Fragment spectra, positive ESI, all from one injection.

{"spectrum": "F1", "prec_mz": 373.2340, "z": "1+", "mass": [55.0539, 70.0644, 82.0643, 83.0484, 83.0848, 84.0800, 100.0759, 100.1122, 111.0442, 112.0759, 128.0709, 130.0865, 140.0711, 144.0810, 182.1545, 183.1582, 210.1495, 211.1528, 227.1761, 228.1599, 243.1128, 245.1865, 327.1683, 337.2127, 338.2162, 355.2238, 356.2261, 373.2372], "height": [5, 11, 4, 8, 8, 31, 8, 34, 16, 4, 19, 7, 10, 5, 49, 5, 100, 14, 10, 34, 5, 7, 4, 49, 12, 59, 15, 25], "assignment": ["C4H7+", "C4H8N+", "C5H8N+", "C5H7O+", "C6H11+", "C5H10N+", "C5H10NO+", "C6H14N+", "C6H7O2+", "C6H10NO+", "C6H10NO2+", "C6H12NO2+", "C7H10NO2+", "C10H10N+", "C11H20NO+", "", "C12H20NO2+", "", "C12H23N2O2+", "C12H22NO3+", "", "C12H25N2O3+", "", "C18H29N2O4+ loss of 2 H2O", "", "C18H31N2O5+ loss of H2O", "", "precursor"]}
-> Tentatively O=C(O)CCCCC(=O)NCCCCCCNC(=O)CCCCC(=O)O or a related isomer (C18H32N2O6, [M+H]+). Retention time: 1161 s. CE 53.
Structure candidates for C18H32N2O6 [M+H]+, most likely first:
O=C(O)CCCCC(=O)NCCCCCCNC(=O)CCCCC(=O)O: 0.44
none of these: 0.56

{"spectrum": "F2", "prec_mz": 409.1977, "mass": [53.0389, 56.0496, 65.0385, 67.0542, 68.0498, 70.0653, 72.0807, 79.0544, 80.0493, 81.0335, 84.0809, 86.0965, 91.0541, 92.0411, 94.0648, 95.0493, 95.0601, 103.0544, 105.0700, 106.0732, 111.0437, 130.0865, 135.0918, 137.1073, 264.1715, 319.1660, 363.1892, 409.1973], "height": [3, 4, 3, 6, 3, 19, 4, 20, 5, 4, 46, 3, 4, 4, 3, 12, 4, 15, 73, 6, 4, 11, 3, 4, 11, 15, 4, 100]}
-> Candidate ion formulas, none certain: C20H29N2O7+, score 0.87. The first would be C20H28N2O7 as [M+H]+. Assuming C20H29N2O7+: fragment formulas: 319.1660 C17H23N2O4+, 137.1073 C8H13N2+, 130.0865 C6H12NO2+, 111.0437 C6H7O2+, 105.0700 C8H9+, 103.0544 C8H7+, 95.0601 C5H7N2+, 95.0493 C6H7O+, 94.0648 C6H8N+, 91.0541 C7H7+, 86.0965 C5H12N+, 84.0809 C5H10N+, 81.0335 C5H5O+, 80.0493 C5H6N+, 79.0544 C6H7+, 72.0807 C4H10N+, 70.0653 C4H8N+, 68.0498 C4H6N+, 67.0542 C5H7+, 56.0496 C3H6N+. Retention time: 1161 s. CE 53.

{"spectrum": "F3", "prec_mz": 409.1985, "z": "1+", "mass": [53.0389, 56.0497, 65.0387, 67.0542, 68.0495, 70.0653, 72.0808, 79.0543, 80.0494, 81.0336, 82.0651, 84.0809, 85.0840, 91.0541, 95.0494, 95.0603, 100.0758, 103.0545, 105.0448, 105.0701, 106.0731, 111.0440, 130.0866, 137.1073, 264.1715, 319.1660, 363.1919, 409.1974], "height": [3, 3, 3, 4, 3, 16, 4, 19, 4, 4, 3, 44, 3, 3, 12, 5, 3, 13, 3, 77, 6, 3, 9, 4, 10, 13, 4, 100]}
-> Candidate ion formulas, none certain: C20H29N2O7+, score 0.59. The first would be C20H28N2O7 as [M+H]+. Assuming C20H29N2O7+: peaks explained: 363.1919 C19H27N2O5+, 319.1660 C17H23N2O4+, 137.1073 C8H13N2+, 130.0866 C6H12NO2+, 105.0701 C8H9+, 105.0448 C6H5N2+, 103.0545 C8H7+, 95.0603 C5H7N2+, 95.0494 C6H7O+, 91.0541 C7H7+, 84.0809 C5H10N+, 82.0651 C5H8N+, 81.0336 C5H5O+, 80.0494 C5H6N+, 79.0543 C6H7+, 72.0808 C4H10N+, 70.0653 C4H8N+, 68.0495 C4H6N+, 67.0542 C5H7+, 56.0497 C3H6N+, 53.0389 C4H5+. Retention time: 1162 s. CE 53.

{"spectrum": "F4", "prec_mz": 288.0937, "z": "1+", "mass": [58.0655, 70.0653, 72.0808, 78.9846, 80.0497, 82.0652, 84.0810, 86.0965, 94.0652, 96.9953, 97.9949, 105.0701, 115.0059, 116.0709, 119.0161, 120.0113, 123.0113, 126.0553, 130.0869, 148.0790, 168.0693, 200.9892, 229.1548, 246.0475, 270.0831, 270.1326, 271.0852, 288.0933], "height": [8, 13, 2, 3, 2, 2, 15, 4, 2, 100, 5, 4, 8, 2, 2, 5, 2, 4, 3, 2, 14, 9, 2, 3, 48, 2, 7, 84], "assignment": ["C3H8N+", "C4H8N+", "", "", "", "", "C5H10N+", "", "", "CH5O3S+", "", "", "", "", "", "C3H6NO2S+", "", "C6H8NO2+", "", "", "C5H14NO3S+", "C4H9O5S2+ loss of C5H13N", "", "", "C9H20NO4S2+ loss of H2O", "", "", "precursor"]}
-> Ion formula probably C9H22NO5S2+. Retention time: 1164 s. CE 53.

{"spectrum": "F5", "prec_mz": 373.2341, "z": "1+", "mass": [67.0544, 68.0497, 70.0653, 72.0809, 79.0544, 80.0497, 82.0654, 84.0809, 95.0608, 100.1123, 111.0446, 123.0554, 128.0712, 130.0866, 182.1544, 183.1579, 191.0824, 210.1495, 211.1532, 215.1007, 227.1026, 229.1632, 246.1139, 285.1810, 286.1840, 305.1355, 338.2157, 356.2267], "height": [11, 10, 35, 11, 9, 16, 9, 100, 16, 13, 9, 17, 9, 19, 14, 18, 10, 23, 31, 12, 14, 10, 8, 66, 11, 23, 25, 34], "assignment": ["C5H7+", "C4H6N+", "C4H8N+", "C4H10N+", "C6H7+", "C5H6N+", "C5H8N+", "C5H10N+", "C5H7N2+", "C6H14N+", "C6H7O2+", "C6H7N2O+", "C6H10NO2+", "C6H12NO2+", "C11H20NO+", "", "C10H11N2O2+", "C12H20NO2+", "", "", "C10H15N2O4+", "", "", "C14H25N2O4+ from *CC(=O)NCCCCCCNC(=O)CCCCC(=O)O", "", "", "", ""]}
-> Likely O=C(O)CCCCC(=O)NCCCCCCNC(=O)CCCCC(=O)O (C18H32N2O6, [M+H]+). A better scan would help confirm this. Retention time: 1165 s. CE 53.
Structure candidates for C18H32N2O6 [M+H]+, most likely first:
O=C(O)CCCCC(=O)NCCCCCCNC(=O)CCCCC(=O)O: 0.71
none of these: 0.29

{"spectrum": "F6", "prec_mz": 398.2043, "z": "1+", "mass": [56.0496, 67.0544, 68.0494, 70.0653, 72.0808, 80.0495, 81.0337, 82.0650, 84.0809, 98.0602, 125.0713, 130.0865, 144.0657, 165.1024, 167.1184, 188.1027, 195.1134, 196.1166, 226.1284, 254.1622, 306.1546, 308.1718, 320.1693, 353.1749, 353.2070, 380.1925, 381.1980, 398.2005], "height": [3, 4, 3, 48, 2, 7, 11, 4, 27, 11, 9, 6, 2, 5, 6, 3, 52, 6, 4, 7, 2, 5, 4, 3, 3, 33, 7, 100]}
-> Candidate ion formulas, none certain: C17H28N5O6+, score 0.78. The first would be C17H27N5O6 as [M+H]+. Assuming C17H28N5O6+: peaks explained: 380.1925 C17H26N5O5+, 308.1718 C14H22N5O3+, 254.1622 C11H20N5O2+, 226.1284 C8H20NO6+, 195.1134 C10H15N2O2+, 188.1027 C7H14N3O3+, 167.1184 C9H15N2O+, 165.1024 C9H13N2O+, 144.0657 C6H10NO3+, 130.0865 C6H12NO2+, 125.0713 C6H9N2O+, 98.0602 C5H8NO+, 84.0809 C5H10N+, 82.0650 C5H8N+, 81.0337 C5H5O+, 80.0495 C5H6N+, 72.0808 C4H10N+, 70.0653 C4H8N+, 68.0494 C4H6N+, 67.0544 C5H7+, 56.0496 C3H6N+. Retention time: 1165 s. CE 53.

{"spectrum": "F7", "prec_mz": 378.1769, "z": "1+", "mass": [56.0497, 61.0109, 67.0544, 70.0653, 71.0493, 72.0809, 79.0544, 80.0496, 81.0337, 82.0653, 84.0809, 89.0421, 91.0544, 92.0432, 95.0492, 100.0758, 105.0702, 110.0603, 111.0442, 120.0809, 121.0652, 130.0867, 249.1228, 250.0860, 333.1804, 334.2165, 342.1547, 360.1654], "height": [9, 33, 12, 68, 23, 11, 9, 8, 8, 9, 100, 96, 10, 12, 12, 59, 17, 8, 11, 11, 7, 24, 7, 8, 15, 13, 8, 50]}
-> Mass differences fit H2O to 360.1654. Low-mass fragments fit 130.0867 C6H12NO2+, 121.0652 C8H9O+, 120.0809 C8H10N+, 111.0442 C6H7O2+, 110.0603 C6H8NO+, 105.0702 C8H9+, 100.0758 C5H10NO+, 95.0492 C6H7O+, 91.0544 C7H7+, 84.0809 C5H10N+, 82.0653 C5H8N+, 81.0337 C5H5O+, 80.0496 C5H6N+, 79.0544 C6H7+, 72.0809 C4H10N+, 71.0493 C4H7O+, 70.0653 C4H8N+, 67.0544 C5H7+, 56.0497 C3H6N+. Often a marker: 84.0809 (lysine or pipecolate immonium), 70.0653 (proline immonium); isomers are possible. Retention time: 1165 s. CE 53.

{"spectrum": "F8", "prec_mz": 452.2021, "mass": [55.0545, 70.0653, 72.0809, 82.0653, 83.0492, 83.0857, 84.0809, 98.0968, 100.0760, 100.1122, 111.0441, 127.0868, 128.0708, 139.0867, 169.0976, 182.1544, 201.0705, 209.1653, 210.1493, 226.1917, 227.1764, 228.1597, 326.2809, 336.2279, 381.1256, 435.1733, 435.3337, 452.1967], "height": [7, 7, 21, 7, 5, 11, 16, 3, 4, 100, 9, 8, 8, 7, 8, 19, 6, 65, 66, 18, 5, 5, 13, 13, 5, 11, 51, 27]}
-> Low-mass fragments fit 169.0976 C8H13N2O2+, 139.0867 C7H11N2O+, 128.0708 C6H10NO2+, 127.0868 C6H11N2O+, 111.0441 C6H7O2+, 100.1122 C6H14N+, 84.0809 C5H10N+, 83.0857 C6H11+, 83.0492 C5H7O+, 82.0653 C5H8N+, 72.0809 C4H10N+, 70.0653 C4H8N+, 55.0545 C4H7+. Often a marker: 84.0809 (lysine or pipecolate immonium); isomers are possible. Candidate ion formulas, none certain: C21H30N3O8+, score 0.28. Retention time: 1165 s. CE 53.

{"spectrum": "F9", "prec_mz": 234.0776, "z": "1+", "mass": [60.0559, 70.0653, 71.0495, 72.0810, 74.0715, 84.0809, 85.0842, 102.0663, 110.0966, 112.0735, 112.0867, 112.1123, 114.1028, 128.1073, 128.9539, 130.0869, 130.0980, 130.1229, 144.9933, 156.1022, 158.0927, 173.0820, 174.1129, 175.1170, 198.1133, 216.1244, 217.1082, 234.0780], "height": [29, 67, 6, 14, 6, 100, 5, 27, 12, 18, 9, 16, 18, 34, 7, 5, 16, 13, 67, 14, 10, 5, 36, 5, 9, 7, 8, 86], "assignment": ["", "C4H8N+", "C4H7O+", "C4H10N+", "", "C5H10N+", "", "", "C7H12N+", "C4H11NNaO+", "", "C7H14N+", "", "C7H14NO+", "", "C6H12NO2+", "", "C7H16NO+", "C3H6NaO3S+ loss of C4H11NO", "", "", "", "", "", "", "", "", "precursor"]}
-> Ion formula probably C7H17NNaO4S+. This spectrum alone may not be enough to confirm it. Retention time: 1167 s. CE 53.
Structure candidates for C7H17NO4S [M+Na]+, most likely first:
C[N+](C)(CCO)CCCS(=O)(=O)[O-]: 0.32
none of these: 0.68

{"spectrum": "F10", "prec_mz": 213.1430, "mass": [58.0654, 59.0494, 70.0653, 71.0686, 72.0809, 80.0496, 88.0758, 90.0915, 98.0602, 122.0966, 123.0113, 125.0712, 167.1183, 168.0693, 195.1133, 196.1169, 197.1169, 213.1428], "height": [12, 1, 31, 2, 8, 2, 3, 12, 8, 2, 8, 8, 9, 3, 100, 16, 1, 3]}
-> Ion formula C10H18N3O2+; adduct and structure open. What was isolated is the M+1 isotope of that ion. The spectrum may be mixed. Retention time: 1168 s. CE 53.

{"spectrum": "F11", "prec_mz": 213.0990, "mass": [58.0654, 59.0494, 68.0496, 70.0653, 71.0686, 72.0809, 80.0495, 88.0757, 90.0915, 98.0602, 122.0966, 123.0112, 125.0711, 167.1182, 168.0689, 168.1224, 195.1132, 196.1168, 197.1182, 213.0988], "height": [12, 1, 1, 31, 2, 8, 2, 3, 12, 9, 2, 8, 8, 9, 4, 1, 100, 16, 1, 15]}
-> Low-mass fragments fit 125.0711 C6H9N2O+, 98.0602 C5H8NO+, 90.0915 C4H12NO+, 72.0809 C4H10N+, 70.0653 C4H8N+, 58.0654 C3H8N+. Often a marker: 70.0653 (proline immonium); isomers are possible. The spectrum may be mixed. Retention time: 1168 s. CE 53.

{"spectrum": "F12", "prec_mz": 357.1791, "z": "1+", "mass": [56.0497, 67.0545, 68.0498, 70.0653, 72.0811, 84.0809, 85.0842, 95.0606, 109.0764, 130.0866, 135.0920, 151.0865, 161.0963, 184.0767, 195.1133, 197.1404, 225.1237, 228.1024, 229.0999, 249.1857, 286.1395, 296.1607, 311.1986, 312.1598, 313.1567, 313.1871, 340.1490, 357.1774], "height": [5, 6, 3, 16, 4, 73, 4, 4, 8, 16, 3, 3, 6, 5, 5, 3, 6, 24, 5, 7, 4, 3, 3, 7, 3, 7, 4, 100], "assignment": ["C3H6N+", "C5H7+", "C4H6N+", "C4H8N+", "C4H10N+", "C5H10N+", "", "C5H7N2+", "C6H9N2+", "C6H12NO2+", "C8H11N2+", "C8H11N2O+", "C11H13O+", "C12H10NO+", "C10H15N2O2+", "C9H17N4O+", "C11H17N2O3+", "C14H14NO2+", "", "", "C12H20N3O5+ loss of C3H5NO", "C14H22N3O4+ loss of CH3NO2", "", "", "", "C14H25N4O4+ loss of CO2", "", "precursor"]}
-> Ion formula probably C15H25N4O6+. Retention time: 1168 s. CE 53.

{"spectrum": "F13", "prec_mz": 364.1874, "z": "1+", "mass": [56.0497, 65.0386, 67.0544, 70.0653, 72.0807, 80.0499, 81.0335, 82.0652, 84.0809, 85.0842, 89.0420, 92.0423, 93.0574, 94.0652, 96.0443, 106.0651, 110.0603, 111.0441, 118.0654, 120.0809, 122.0603, 130.0866, 133.0759, 217.0977, 235.1076, 318.1883, 319.1664, 364.1866], "height": [5, 3, 7, 11, 4, 5, 3, 3, 100, 5, 3, 5, 3, 4, 3, 3, 4, 6, 3, 3, 3, 31, 4, 10, 19, 3, 5, 58], "assignment": ["C3H6N+", "", "C5H7+", "C4H8N+", "C4H10N+", "C5H6N+", "", "", "C5H10N+", "", "", "", "", "C6H8N+", "", "", "", "C6H7O2+", "", "", "", "C6H12NO2+", "", "C12H13N2O2+", "C12H15N2O3+", "", "C17H23N2O4+ loss of CH3NO", "precursor"]}
-> Ion formula probably C18H26N3O5+. Retention time: 1169 s. CE 53.

{"spectrum": "F14", "prec_mz": 246.1817, "z": "1+", "mass": [56.0497, 58.0654, 67.0543, 69.0335, 70.0653, 72.0445, 72.0809, 73.0284, 84.0809, 85.0842, 95.0603, 100.0394, 100.0758, 100.1121, 112.1122, 129.1387, 130.0865, 146.1657, 154.0868, 156.1021, 172.0971, 189.1241, 211.1447, 228.1237, 229.1061, 229.1549, 230.1589, 246.1813], "height": [3, 13, 3, 3, 15, 2, 15, 4, 51, 3, 3, 4, 3, 4, 17, 7, 7, 7, 7, 2, 10, 4, 3, 4, 3, 26, 4, 100], "assignment": ["C3H6N+", "C3H8N+", "C5H7+", "C4H5O+", "C4H8N+", "C3H6NO+", "C4H10N+", "C3H5O2+", "C5H10N+", "", "C5H7N2+", "C4H6NO2+", "C5H10NO+", "C6H14N+", "C7H14N+", "C7H17N2+ from *CCCCNCCCN", "C6H12NO2+", "C7H20N3+ from *NCCCCNCCCN", "C8H12NO2+ loss of C3H12N2O", "C8H14NO2+ loss of C3H10N2O", "C8H14NO3+ from *CCCCNC(=O)CCC(=O)O", "C8H17N2O3+ from *NCCCCNC(=O)CCC(=O)O", "C11H19N2O2+ loss of H2O + NH3", "", "", "C11H21N2O3+ loss of NH3", "", "precursor"]}
-> Likely N8-succinylspermidine, NCCCNCCCCNC(=O)CCC(=O)O (C11H23N3O3, [M+H]+). Retention time: 1171 s. CE 53.
Structure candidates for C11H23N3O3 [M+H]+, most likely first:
N8-succinylspermidine, NCCCNCCCCNC(=O)CCC(=O)O: 0.74
none of these: 0.26

{"spectrum": "F15", "prec_mz": 346.1765, "z": "1+", "mass": [56.0498, 67.0545, 70.0653, 80.0498, 84.0809, 85.0843, 91.0545, 92.0427, 94.0654, 100.1122, 109.0766, 110.0603, 111.0444, 121.0654, 130.0866, 182.1558, 184.0763, 199.0877, 200.0907, 201.1032, 202.1064, 210.1495, 219.1133, 220.0977, 276.7285, 303.1726, 340.2608, 343.3087], "height": [5, 7, 17, 5, 100, 10, 4, 4, 5, 11, 4, 6, 7, 4, 25, 4, 5, 8, 14, 33, 4, 8, 10, 8, 8, 6, 5, 5], "assignment": ["C3H6N+", "C5H7+", "C4H8N+", "C5H6N+", "C5H10N+", "", "", "", "C6H8N+", "C6H14N+", "", "C6H8NO+", "C6H7O2+", "C8H9O+", "C6H12NO2+", "", "C12H10NO+", "C12H11N2O+", "", "C12H13N2O+", "", "C12H20NO2+", "C12H15N2O2+", "C12H14NO3+", "", "", "", ""]}
-> Ion formula probably C18H24N3O4+. This ion alone may not settle the call. Retention time: 1172 s. CE 53.

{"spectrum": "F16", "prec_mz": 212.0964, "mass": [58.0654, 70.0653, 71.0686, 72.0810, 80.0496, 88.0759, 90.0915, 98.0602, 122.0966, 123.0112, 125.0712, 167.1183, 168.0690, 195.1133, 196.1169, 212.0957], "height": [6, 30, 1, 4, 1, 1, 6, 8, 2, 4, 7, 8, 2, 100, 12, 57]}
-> Likely formula C7H17NO4S ([M+H]+, ion C7H18NO4S+). Some main peaks are unassigned, so the spectrum may be mixed. The spectrum may be mixed. Retention time: 1174 s. CE 53.

{"spectrum": "F17", "prec_mz": 237.1603, "z": "1+", "mass": [60.0810, 67.0545, 70.0654, 72.0810, 73.0842, 79.0544, 84.0810, 89.1075, 91.0545, 93.0575, 95.0492, 103.0545, 104.1071, 107.0493, 108.0527, 108.0809, 109.0765, 110.0603, 121.0650, 130.0865, 149.0600, 150.0636, 178.0868, 192.1390, 219.1132, 220.1337, 221.1375, 237.1600], "height": [2, 2, 3, 73, 2, 4, 30, 2, 2, 2, 4, 2, 7, 100, 7, 9, 6, 2, 2, 9, 13, 1, 3, 1, 2, 82, 12, 85], "assignment": ["", "", "", "C4H10N+ from *CCCCN", "", "", "C5H10N+", "", "", "", "C6H7O+ from *c1ccc(O)cc1", "", "C5H14NO+", "C7H7O+ hydroxybenzyl", "", "C7H10N+", "C6H9N2+", "", "", "C6H12NO2+", "C9H9O2+ from *C(=O)CCc1ccc(O)cc1", "", "", "", "", "C13H18NO2+ loss of NH3", "", "precursor"]}
-> Likely N-(4-aminobutyl)-3-(4-hydroxyphenyl)propanimidic acid, NCCCCNC(=O)CCc1ccc(O)cc1 (C13H20N2O2, [M+H]+). Retention time: 1175 s. CE 53.
Structure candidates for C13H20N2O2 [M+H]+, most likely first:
N-(4-aminobutyl)-3-(4-hydroxyphenyl)propanimidic acid, NCCCCNC(=O)CCc1ccc(O)cc1: 0.70
none of these: 0.30

{"spectrum": "F18", "prec_mz": 373.2341, "z": "1+", "mass": [55.0539, 70.0645, 82.0654, 83.0484, 83.0856, 84.0809, 100.0760, 100.1122, 111.0443, 112.0757, 126.0917, 128.0709, 130.0864, 140.0710, 182.1545, 183.1578, 210.1495, 211.1528, 227.1756, 228.1598, 229.1635, 243.1127, 245.1869, 337.2127, 338.2153, 355.2234, 356.2261, 373.2373], "height": [6, 9, 4, 7, 7, 24, 6, 35, 14, 4, 3, 20, 5, 10, 48, 5, 100, 12, 10, 35, 6, 5, 8, 52, 10, 63, 15, 24], "assignment": ["C4H7+", "C4H8N+", "C5H8N+", "C5H7O+", "C6H11+", "C5H10N+", "C5H10NO+", "C6H14N+", "C6H7O2+", "", "", "C6H10NO2+", "C6H12NO2+", "C7H10NO2+", "C11H20NO+", "", "C12H20NO2+", "", "C12H23N2O2+", "C12H22NO3+", "", "", "C12H25N2O3+", "C18H29N2O4+ loss of 2 H2O", "", "C18H31N2O5+ loss of H2O", "", "precursor"]}
-> Tentatively O=C(O)CCCCC(=O)NCCCCCCNC(=O)CCCCC(=O)O or a related isomer (C18H32N2O6, [M+H]+). Retention time: 1175 s. CE 53.
Structure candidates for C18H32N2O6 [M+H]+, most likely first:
O=C(O)CCCCC(=O)NCCCCCCNC(=O)CCCCC(=O)O: 0.45
none of these: 0.55

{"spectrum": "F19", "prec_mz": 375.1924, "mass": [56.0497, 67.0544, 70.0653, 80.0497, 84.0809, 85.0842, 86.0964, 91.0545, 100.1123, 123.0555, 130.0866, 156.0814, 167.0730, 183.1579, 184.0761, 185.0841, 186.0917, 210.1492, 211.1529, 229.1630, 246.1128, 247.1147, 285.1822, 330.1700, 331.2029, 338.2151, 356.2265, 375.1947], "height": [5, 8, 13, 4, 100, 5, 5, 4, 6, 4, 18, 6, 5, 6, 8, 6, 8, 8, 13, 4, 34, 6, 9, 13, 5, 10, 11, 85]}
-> Mass differences fit CH3NO to 330.1700. Candidate ion formulas, none certain: C20H27N2O5+, score 0.65. Assuming C20H27N2O5+: assigned ions: 331.2029 C19H27N2O3+, 330.1700 C19H24NO4+, 246.1128 C14H16NO3+, 210.1492 C12H20NO2+, 186.0917 C12H12NO+, 184.0761 C12H10NO+, 156.0814 C11H10N+, 130.0866 C6H12NO2+, 100.1123 C6H14N+, 86.0964 C5H12N+, 84.0809 C5H10N+, 70.0653 C4H8N+, 67.0544 C5H7+, 56.0497 C3H6N+. Retention time: 1176 s. CE 53.

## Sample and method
Source given for the study: Mus musculus
Mass spectrometer: Thermo Q Exactive Orbitrap
Study design: Germ-free NOD mice were colonized with stool microbiota from human trial participants who did or did not respond to short-chain fatty acid biotherapy. Stool metabolomes of the pups were compared between mice receiving responder and non-responder microbiota.
Sample metadata: material: Feces; chromatography: HILIC; Merck SeQuant ZIC-pHILIC (150 x 2.1mm,5um)
Project: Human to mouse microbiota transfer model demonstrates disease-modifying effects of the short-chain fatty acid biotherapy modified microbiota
